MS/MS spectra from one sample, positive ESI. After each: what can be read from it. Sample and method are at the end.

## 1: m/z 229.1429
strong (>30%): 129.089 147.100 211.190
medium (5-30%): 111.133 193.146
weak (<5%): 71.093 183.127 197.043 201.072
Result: Best ion formula, uncertain: C12H21O4+. A better scan would help confirm this. Some main peaks are unassigned, so the spectrum may be mixed. tR 56 s.

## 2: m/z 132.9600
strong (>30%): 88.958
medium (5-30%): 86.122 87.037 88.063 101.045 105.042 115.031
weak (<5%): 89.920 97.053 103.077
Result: Reads as inorganic or metal-containing ion. A better scan would help confirm this. (p = 0.78). tR 60 s.

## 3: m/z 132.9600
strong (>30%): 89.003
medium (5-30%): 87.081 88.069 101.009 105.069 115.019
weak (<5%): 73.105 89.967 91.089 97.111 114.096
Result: Reads as inorganic or metal-containing ion. A better scan would help confirm this. (p = 0.78). tR 54 s.

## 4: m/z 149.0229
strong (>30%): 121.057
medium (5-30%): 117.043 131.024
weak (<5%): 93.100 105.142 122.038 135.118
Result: Best ion formula, uncertain: C8H5O3+. A better scan would help confirm this. Some main peaks are unassigned, so the spectrum may be mixed. tR 60 s.

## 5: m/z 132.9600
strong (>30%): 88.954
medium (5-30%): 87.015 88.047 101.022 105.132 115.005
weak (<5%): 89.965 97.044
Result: Reads as inorganic or metal-containing ion. A better scan would help confirm this. (p = 0.78). tR 56 s.

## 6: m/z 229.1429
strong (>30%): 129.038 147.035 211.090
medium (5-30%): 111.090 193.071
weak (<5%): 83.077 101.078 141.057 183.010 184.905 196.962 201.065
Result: Best ion formula, uncertain: C12H21O4+. A better scan would help confirm this. Some main peaks are unassigned, so the spectrum may be mixed. tR 59 s.

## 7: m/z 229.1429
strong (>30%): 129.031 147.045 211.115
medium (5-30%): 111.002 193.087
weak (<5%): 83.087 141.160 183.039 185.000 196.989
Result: Best ion formula, uncertain: C12H21O4+. A better scan would help confirm this. Some main peaks are unassigned, so the spectrum may be mixed. tR 58 s.

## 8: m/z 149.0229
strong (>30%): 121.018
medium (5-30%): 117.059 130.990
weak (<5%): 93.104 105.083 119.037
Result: Best ion formula, uncertain: C8H5O3+. A better scan would help confirm this. Some main peaks are unassigned, so the spectrum may be mixed. tR 53 s.

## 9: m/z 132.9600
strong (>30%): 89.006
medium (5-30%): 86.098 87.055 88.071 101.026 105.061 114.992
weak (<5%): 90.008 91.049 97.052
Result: Reads as inorganic or metal-containing ion. A better scan would help confirm this. (p = 0.78). tR 57 s.

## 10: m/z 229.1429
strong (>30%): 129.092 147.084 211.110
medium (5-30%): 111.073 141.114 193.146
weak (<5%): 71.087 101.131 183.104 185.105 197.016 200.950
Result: Best ion formula, uncertain: C12H21O4+. A better scan would help confirm this. Some main peaks are unassigned, so the spectrum may be mixed. tR 60 s.

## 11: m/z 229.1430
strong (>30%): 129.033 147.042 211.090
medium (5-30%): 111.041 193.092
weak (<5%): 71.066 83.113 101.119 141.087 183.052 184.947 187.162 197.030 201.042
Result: Best ion formula, uncertain: C12H21O4+. A better scan would help confirm this. Some main peaks are unassigned, so the spectrum may be mixed. tR 53 s.

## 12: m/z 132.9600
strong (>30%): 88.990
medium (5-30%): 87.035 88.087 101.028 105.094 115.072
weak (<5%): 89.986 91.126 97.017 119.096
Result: Reads as inorganic or metal-containing ion. A better scan would help confirm this. (p = 0.78). tR 55 s.

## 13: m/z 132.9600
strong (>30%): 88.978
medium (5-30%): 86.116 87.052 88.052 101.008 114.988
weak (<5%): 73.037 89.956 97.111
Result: Reads as inorganic or metal-containing ion. A better scan would help confirm this. (p = 0.78). tR 59 s.

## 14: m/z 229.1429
strong (>30%): 129.076 147.091 211.132 [C12H19O3+]
medium (5-30%): 83.101 111.075 141.109 193.078
weak (<5%): 183.046 185.021 197.009 201.076
Result: Best ion formula, uncertain: C12H21O4+. A better scan would help confirm this. (p = 0.84). tR 55 s.

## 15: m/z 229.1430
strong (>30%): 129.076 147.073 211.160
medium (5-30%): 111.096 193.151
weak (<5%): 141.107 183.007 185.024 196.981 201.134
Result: The ion is C12H21O4+. A better scan would help confirm this. Some main peaks are unassigned, so the spectrum may be mixed. tR 54 s.

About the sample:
Species: Homo sapiens
Acquired on: LTQ Orbitrap Velos (Thermo Scientific)
This injection: material: maternal plasma
Dataset: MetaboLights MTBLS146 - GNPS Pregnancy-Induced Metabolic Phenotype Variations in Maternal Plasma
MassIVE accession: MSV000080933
